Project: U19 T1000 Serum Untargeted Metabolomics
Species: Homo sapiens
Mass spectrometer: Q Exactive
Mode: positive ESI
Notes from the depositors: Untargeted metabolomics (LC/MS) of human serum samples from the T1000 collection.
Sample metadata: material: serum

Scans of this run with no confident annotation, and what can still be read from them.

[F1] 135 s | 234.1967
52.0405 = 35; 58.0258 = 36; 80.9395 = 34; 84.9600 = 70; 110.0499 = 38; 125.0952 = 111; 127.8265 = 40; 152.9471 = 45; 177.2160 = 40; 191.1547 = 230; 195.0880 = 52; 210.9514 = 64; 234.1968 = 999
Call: Ion formula probably C14H24N3+. A better scan would help confirm this.

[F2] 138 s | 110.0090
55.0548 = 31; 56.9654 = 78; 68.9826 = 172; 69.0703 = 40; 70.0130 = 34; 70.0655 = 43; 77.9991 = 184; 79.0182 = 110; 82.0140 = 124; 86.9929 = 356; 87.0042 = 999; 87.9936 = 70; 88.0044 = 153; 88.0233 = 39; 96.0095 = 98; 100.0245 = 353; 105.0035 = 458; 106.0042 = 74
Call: Probably not a sample metabolite as such: magnesium adduct ion, MgC3H4NO2+.

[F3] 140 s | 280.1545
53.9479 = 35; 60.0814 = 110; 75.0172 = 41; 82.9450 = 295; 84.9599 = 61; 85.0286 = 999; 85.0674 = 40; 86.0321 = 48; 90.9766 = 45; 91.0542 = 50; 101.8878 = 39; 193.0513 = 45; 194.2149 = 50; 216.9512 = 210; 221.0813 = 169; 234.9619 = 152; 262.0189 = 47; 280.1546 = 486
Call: Composition C15H22NO4+; not identified further. A better scan would help confirm this.
Peak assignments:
60.0814 C3H10N+
85.0286 C4H5O2+
91.0542 C7H7+
221.0813 C12H13O4+ (C3H9N lost)
280.1546 precursor

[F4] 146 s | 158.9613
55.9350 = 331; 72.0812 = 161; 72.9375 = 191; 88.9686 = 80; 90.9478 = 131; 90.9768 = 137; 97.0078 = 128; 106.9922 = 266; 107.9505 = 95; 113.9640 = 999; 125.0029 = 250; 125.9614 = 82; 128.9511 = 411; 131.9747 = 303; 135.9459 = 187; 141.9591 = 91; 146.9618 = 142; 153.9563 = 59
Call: Reads as inorganic or metal-containing ion.

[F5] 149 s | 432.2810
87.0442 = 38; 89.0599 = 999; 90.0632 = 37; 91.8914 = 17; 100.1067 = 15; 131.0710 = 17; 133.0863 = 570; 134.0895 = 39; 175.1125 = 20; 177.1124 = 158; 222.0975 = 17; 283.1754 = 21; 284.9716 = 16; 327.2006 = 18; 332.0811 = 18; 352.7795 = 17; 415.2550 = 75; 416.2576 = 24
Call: [M+NH4]+ of C18H38O10, probably Nonaethylene glycol, OCCOCCOCCOCCOCCOCCOCCOCCOCCO. Likely class: Organooxygen compounds.
Peak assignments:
89.0599 C4H9O2+ from *CCOCCO
133.0863 C6H13O3+ from *CCOCCOCCO
177.1124 C8H17O4+ from *CCOCCOCCOCCO
415.2550 C18H39O10+ (NH3 lost)
Structure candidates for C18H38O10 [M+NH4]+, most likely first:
Nonaethylene glycol, OCCOCCOCCOCCOCCOCCOCCOCCOCCO: 87%
other: 13%

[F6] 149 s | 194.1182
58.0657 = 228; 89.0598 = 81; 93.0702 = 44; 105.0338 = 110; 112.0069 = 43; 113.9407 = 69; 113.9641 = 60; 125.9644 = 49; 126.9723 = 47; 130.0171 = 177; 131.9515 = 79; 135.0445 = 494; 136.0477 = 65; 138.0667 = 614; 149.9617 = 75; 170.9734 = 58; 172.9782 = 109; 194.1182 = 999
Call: Composition C11H16NO2+; not identified further. A better scan would help confirm this.

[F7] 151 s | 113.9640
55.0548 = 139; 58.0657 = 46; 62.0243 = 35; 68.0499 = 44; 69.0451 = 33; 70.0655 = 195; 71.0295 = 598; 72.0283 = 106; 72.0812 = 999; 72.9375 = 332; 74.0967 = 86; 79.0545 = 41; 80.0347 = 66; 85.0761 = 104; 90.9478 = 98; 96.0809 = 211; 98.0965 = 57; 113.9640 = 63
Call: Not annotated.

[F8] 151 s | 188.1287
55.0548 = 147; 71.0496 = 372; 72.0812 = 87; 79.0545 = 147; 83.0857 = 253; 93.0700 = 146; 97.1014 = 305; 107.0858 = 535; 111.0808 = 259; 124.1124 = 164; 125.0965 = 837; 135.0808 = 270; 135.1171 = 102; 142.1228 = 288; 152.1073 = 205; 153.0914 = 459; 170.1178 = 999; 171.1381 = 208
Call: [M+H]+ of C9H17NO3; best candidate, uncertain: 9-amino-9-oxononanoic acid, NC(=O)CCCCCCCC(=O)O. Likely class: Fatty Acyls.
Peak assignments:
55.0548 C4H7+
71.0496 C4H7O+
72.0812 C4H10N+
79.0545 C6H7+
83.0857 C6H11+
93.0700 C7H9+ (C2H9NO3 lost)
97.1014 C7H13+ (C2H5NO3 lost)
107.0858 C8H11+ (CH7NO3 lost)
111.0808 C7H11O+ (C2H7NO2 lost)
124.1124 C8H14N+ (CH2O2 + H2O lost)
125.0965 C8H13O+ (CH5NO2 lost)
135.0808 C9H11O+ (2 H2O + NH3 lost)
142.1228 C8H16NO+ (CH2O2 lost)
152.1073 C9H14NO+ (2 H2O lost)
153.0914 C9H13O2+ (H2O + NH3 lost)
170.1178 C9H16NO2+ (H2O lost)
Structure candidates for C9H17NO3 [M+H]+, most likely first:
9-amino-9-oxononanoic acid, NC(=O)CCCCCCCC(=O)O: 51%
8-amino-7-oxononanoic acid, CC(N)C(=O)CCCCCC(=O)O: 7%
8-amino-2-methyl-8-oxooctanoic acid, CC(CCCCCC(N)=O)C(=O)O: 5%
other: 37%

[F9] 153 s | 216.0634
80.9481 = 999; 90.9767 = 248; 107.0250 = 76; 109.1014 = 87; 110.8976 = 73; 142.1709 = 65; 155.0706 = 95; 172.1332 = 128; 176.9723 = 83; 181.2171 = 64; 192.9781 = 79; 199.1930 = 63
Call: Small ions: 155.0706 C8H11O3+.

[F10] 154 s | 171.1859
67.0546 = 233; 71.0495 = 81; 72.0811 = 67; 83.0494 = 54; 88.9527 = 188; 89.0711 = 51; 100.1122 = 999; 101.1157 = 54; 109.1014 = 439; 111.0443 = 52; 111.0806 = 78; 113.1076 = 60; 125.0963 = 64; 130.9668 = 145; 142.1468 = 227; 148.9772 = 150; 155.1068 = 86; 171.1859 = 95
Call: Likely formula C10H22N2 ([M+H]+, ion C10H23N2+).
Peak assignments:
67.0546 C5H7+
72.0811 C4H10N+ (C6H13N lost)
100.1122 C6H14N+ (C4H9N lost)
113.1076 C6H13N2+ (C4H10 lost)
171.1859 precursor

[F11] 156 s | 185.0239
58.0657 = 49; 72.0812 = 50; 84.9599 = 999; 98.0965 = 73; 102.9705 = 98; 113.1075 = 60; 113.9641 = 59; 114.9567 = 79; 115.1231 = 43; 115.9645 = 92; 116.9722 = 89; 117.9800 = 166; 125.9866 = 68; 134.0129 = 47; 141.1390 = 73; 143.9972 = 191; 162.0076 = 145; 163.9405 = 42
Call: Reads as inorganic or metal-containing ion.

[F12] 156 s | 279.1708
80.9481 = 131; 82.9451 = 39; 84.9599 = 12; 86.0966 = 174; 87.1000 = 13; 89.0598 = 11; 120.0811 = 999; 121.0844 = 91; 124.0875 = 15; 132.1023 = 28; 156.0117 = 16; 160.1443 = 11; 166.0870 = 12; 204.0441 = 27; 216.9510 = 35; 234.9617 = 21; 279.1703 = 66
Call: Composition C15H23N2O3+; not identified further. A better scan would help confirm this.
Peak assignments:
86.0966 C5H12N+
120.0811 C8H10N+
279.1703 precursor
Structure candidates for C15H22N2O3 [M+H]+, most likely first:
H-Leu-Phe-OH, CC(C)CC(N)C(=O)NC(Cc1ccccc1)C(=O)O: 4%
tolycaine, CCN(CC)CC(=O)Nc1c(C)cccc1C(=O)OC: 3%
H-Ile-Phe, CCC(C)C(N)C(=O)NC(Cc1ccccc1)C(=O)O: 3%
other: 90%

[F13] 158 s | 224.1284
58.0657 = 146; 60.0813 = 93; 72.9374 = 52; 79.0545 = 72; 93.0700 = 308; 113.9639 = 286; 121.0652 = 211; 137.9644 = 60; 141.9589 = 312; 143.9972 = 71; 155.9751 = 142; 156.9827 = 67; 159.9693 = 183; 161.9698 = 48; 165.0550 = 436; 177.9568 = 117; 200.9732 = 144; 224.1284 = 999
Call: Composition C12H18NO3+; not identified further.

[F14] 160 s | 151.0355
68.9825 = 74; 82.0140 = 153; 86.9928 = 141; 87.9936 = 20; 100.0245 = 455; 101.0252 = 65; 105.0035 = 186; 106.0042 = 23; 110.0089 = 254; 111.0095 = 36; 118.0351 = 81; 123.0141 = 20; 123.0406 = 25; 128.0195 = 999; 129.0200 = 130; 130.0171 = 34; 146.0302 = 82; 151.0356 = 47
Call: Probably not a sample metabolite as such: magnesium adduct ion, MgC5H7N2O2+.

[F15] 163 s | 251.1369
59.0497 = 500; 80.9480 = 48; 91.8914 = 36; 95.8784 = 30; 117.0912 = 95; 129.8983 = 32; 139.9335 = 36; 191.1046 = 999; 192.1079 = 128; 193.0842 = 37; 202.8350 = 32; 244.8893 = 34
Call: Small ions: 117.0912 C6H13O2+, 59.0497 C3H7O+.

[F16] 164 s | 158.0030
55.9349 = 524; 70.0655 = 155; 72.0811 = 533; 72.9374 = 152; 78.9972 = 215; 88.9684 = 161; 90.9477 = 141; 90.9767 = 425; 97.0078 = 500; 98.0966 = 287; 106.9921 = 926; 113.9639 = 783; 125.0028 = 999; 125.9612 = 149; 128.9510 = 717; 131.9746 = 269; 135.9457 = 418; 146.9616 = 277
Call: Reads as inorganic or metal-containing ion. A better scan would help confirm this.

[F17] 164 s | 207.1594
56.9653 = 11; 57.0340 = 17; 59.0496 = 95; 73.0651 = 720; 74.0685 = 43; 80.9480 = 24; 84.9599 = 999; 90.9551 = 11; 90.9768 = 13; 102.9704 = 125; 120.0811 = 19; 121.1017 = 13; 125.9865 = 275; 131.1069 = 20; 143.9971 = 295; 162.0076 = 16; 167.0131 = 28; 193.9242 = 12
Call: Likely formula C10H22O4 ([M+H]+, ion C10H23O4+). Much of the strong signal is not assigned to this ion.

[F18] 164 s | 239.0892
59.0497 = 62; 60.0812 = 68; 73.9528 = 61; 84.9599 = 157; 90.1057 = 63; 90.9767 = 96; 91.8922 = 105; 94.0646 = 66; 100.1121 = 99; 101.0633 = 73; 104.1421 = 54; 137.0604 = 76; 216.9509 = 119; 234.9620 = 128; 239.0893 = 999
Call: Composition C10H16NaO5+; not identified further. Another ion of the same compound would help confirm this.

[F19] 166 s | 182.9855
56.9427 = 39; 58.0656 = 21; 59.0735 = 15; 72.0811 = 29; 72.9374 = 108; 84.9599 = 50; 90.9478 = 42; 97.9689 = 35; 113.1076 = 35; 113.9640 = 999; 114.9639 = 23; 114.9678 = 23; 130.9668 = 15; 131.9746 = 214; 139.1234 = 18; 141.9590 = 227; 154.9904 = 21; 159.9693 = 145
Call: Reads as inorganic or metal-containing ion.

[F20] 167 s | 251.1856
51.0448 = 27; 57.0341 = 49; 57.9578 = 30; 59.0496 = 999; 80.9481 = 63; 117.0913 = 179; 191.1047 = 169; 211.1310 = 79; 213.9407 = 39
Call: [M+H]+ of C12H26O5; best candidate, uncertain: Tetrapropylene glycol, CC(O)COC(C)COC(C)COC(C)CO. Likely class: Organooxygen compounds.
Peak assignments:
57.0341 C3H5O+
59.0496 C3H7O+
117.0913 C6H13O2+
Structure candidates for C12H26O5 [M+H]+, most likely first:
Tetrapropylene glycol, CC(O)COC(C)COC(C)COC(C)CO: 52%
CC(O)COC(C)COCC(C)OCC(C)O: 5%
1-[2-[2-(2-hydroxypropoxy)propoxy]propoxy]propan-2-ol, CC(O)COCC(C)OCC(C)OCC(C)O: 5%
CC(O)COCC(C)OC(C)COCC(C)O: 5%
other: 33%

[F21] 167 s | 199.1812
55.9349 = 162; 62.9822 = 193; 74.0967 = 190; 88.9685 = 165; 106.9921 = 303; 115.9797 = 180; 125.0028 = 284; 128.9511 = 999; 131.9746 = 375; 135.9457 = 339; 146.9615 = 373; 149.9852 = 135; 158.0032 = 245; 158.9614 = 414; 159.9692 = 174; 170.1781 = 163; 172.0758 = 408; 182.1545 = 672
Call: Ion formula probably C11H23N2O+. Another ion of the same compound would help confirm this. Much of the strong signal is not assigned to this ion.

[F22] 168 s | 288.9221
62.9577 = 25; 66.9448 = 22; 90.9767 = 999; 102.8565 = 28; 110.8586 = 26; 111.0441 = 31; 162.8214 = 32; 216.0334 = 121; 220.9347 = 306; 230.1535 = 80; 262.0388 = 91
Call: Reads as inorganic or metal-containing ion.

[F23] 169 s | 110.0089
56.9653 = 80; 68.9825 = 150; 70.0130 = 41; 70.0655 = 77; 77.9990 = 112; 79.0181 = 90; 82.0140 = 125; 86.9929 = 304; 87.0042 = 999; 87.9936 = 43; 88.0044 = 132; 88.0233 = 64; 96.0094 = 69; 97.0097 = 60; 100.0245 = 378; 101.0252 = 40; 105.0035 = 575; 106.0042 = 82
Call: Probably not a sample metabolite as such: magnesium adduct ion, MgC3H4NO2+.

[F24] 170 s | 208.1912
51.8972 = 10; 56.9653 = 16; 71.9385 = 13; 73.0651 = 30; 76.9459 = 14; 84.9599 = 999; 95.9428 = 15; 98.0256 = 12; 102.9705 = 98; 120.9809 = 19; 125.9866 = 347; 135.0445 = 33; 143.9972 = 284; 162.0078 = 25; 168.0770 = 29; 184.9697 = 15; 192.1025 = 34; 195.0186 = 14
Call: Ion formula probably C10H26NO3+. The call may need more than this one scan. Much of the strong signal is not assigned to this ion.

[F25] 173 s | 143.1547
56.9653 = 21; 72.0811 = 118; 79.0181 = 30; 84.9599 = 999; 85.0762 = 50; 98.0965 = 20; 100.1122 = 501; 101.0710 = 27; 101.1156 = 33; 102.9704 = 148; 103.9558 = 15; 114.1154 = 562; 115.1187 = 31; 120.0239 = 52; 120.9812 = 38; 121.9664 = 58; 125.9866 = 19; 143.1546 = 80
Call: Likely formula C8H18N2 ([M+H]+, ion C8H19N2+).
Peak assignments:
72.0811 C4H10N+ (C4H9N lost)
85.0762 C4H9N2+ (C4H10 lost)
100.1122 C6H14N+ (C2H5N lost)
143.1546 precursor
